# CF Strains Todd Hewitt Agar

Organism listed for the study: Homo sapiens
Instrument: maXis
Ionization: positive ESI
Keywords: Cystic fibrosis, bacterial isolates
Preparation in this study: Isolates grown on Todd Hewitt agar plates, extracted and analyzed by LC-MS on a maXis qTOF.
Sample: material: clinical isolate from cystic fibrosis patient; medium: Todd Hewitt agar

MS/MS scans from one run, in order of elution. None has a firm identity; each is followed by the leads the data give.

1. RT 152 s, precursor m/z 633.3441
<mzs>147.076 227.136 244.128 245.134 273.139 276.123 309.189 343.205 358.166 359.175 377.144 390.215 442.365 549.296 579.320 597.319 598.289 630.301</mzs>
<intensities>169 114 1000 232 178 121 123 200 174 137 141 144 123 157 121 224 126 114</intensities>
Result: Precursor loses 2 H2O to 597.319.

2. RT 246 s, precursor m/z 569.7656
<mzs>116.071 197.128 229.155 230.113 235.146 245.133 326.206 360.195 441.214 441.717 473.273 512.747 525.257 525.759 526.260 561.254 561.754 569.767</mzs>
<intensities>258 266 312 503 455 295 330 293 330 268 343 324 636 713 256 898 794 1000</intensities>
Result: By mass alone: 116.071 C5H10NO2+.

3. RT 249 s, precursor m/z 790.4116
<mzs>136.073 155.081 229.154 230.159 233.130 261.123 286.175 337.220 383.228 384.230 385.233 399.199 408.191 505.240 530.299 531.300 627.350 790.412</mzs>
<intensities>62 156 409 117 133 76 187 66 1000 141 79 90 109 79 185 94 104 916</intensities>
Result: Peaks explained: 261.123 C14H17N2O3+, 233.130 C13H17N2O2+, 229.154 C11H21N2O3+, 155.081 C7H11N2O2+. Tentatively CCC(C)C(NC(=O)C1CCCN1C(=O)CNC(=O)C1CCCN1C(=O)C(Cc1ccccc1)NC(=O)C1CCCN1C(=O)C(N)Cc1ccc(O)cc1)C(=O)O or a related isomer (C41H55N7O9, [M+H]+).
Candidates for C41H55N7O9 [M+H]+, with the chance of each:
- 0.70 CCC(C)C(NC(=O)C1CCCN1C(=O)CNC(=O)C1CCCN1C(=O)C(Cc1ccccc1)NC(=O)C1CCCN1C(=O)C(N)Cc1ccc(O)cc1)C(=O)O
- 0.30 something else

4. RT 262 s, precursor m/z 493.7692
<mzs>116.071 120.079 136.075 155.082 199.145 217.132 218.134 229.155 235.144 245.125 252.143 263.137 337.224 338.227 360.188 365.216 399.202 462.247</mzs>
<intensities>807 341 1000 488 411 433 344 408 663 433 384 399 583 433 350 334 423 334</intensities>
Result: By mass alone: 116.071 C5H10NO2+.

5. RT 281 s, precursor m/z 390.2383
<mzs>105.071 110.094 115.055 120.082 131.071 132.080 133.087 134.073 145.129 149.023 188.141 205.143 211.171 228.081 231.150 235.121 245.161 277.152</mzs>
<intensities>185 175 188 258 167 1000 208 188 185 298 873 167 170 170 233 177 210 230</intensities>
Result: By mass alone: 120.082 C8H10N+, 115.055 C9H7+, 105.071 C8H9+. Formula candidates: C21H32N3O4+, score 0.16.

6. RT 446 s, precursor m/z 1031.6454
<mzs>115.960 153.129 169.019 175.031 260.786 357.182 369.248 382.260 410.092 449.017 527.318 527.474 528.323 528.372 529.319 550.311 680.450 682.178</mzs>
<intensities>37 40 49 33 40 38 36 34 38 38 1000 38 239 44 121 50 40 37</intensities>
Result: Best ion formula, uncertain: C52H96NaO18+. A better scan would help confirm this. Some main peaks are unassigned, so the spectrum may be mixed.

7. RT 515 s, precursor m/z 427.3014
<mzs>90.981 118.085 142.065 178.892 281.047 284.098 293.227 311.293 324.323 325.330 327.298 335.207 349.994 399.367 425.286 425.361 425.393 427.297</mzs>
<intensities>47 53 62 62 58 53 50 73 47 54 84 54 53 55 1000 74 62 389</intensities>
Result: By mass alone: 142.065 C10H8N+, 118.085 C5H12NO2+.

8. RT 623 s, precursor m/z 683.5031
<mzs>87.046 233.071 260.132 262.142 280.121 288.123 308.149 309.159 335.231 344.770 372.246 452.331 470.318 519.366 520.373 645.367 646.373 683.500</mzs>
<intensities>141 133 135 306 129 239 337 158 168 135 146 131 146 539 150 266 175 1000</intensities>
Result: Best ion formula, uncertain: C39H72O7P+. This ion alone may not settle the call.

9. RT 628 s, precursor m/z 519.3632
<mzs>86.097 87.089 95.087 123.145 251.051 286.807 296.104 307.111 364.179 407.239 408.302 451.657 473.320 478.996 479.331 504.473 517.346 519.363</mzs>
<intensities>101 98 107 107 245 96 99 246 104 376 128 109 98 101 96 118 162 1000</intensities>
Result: Precursor loses C2H6O to 473.320. By mass alone: 86.097 C5H12N+.

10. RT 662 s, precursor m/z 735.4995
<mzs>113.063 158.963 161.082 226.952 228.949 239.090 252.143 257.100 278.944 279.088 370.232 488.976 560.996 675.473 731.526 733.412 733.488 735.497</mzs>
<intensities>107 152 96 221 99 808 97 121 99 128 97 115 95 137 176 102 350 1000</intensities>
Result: Precursor loses C2H4O2 to 675.473.

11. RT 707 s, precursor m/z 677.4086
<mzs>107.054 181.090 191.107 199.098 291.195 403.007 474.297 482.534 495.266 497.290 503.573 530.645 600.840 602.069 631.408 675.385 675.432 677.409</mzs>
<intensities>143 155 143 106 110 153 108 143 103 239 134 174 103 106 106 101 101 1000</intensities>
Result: Unknown.

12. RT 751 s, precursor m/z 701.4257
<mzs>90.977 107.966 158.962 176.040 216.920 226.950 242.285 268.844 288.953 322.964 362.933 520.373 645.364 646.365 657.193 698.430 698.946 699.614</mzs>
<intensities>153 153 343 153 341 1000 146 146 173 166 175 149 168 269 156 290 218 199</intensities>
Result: Precursor loses C4H8 to 645.364.
